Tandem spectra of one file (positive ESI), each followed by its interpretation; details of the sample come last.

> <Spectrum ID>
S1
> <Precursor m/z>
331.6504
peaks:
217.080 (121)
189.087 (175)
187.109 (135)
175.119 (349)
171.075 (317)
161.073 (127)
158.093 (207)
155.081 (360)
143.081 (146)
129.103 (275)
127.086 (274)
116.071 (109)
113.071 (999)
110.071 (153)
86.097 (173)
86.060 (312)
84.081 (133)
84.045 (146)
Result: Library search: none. Formula: undetermined. Small ions: 116.071 C5H10NO2+, 113.071 C5H9N2O+, 110.071 C5H8N3+, 86.097 C5H12N+, 86.060 C4H8NO+, 84.081 C5H10N+, 84.045 C4H6NO+. Often a marker: 110.071 (histidine immonium), 86.097 (leucine or isoleucine immonium); isomers are possible. Elutes at 1.0 min.

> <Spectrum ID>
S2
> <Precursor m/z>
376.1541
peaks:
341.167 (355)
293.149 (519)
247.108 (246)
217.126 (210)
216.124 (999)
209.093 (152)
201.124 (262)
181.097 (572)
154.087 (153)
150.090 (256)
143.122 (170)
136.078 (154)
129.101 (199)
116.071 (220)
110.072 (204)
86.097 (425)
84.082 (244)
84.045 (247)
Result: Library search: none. Formula: undetermined. Small ions: 154.087 C8H12NO2+, 116.071 C5H10NO2+, 86.097 C5H12N+, 84.082 C5H10N+, 84.045 C4H6NO+. Often a marker: 86.097 (leucine or isoleucine immonium), 84.082 (lysine or pipecolate immonium), 84.045 (glutamate or glutamine fragment); isomers are possible. Elutes at 1.4 min.

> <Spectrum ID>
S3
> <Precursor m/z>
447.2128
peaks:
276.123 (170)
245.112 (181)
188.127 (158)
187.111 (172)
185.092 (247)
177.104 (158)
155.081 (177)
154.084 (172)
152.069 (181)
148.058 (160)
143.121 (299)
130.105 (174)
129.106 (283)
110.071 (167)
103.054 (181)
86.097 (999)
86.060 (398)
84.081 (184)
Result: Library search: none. Formula: undetermined. Small ions: 110.071 C5H8N3+, 103.054 C8H7+, 86.097 C5H12N+, 86.060 C4H8NO+, 84.081 C5H10N+. Often a marker: 110.071 (histidine immonium), 86.097 (leucine or isoleucine immonium), 84.081 (lysine or pipecolate immonium); isomers are possible. Elutes at 1.7 min.

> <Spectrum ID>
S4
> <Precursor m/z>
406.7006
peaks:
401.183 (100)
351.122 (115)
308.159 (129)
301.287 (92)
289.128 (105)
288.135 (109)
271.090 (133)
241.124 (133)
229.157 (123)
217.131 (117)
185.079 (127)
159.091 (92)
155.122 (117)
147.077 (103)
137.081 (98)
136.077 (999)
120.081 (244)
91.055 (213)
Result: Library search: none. Formula: undetermined. Small ions: 159.091 C10H11N2+, 147.077 C5H11N2O3+, 120.081 C8H10N+. Often a marker: 120.081 (phenylalanine immonium); isomers are possible. Elutes at 3.0 min.

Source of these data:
Organism: Gardnerella vaginalis
Instrument: maXis
Run details: strain: Gardnerella vaginalis JCP8066; material: bacterial culture; method: polar C18 reverse phase, positive ESI, maXis Q-ToF; extract: methanol; time: 72 h anaerobic incubation; medium: reinforced clostridial medium with bile salts
Study: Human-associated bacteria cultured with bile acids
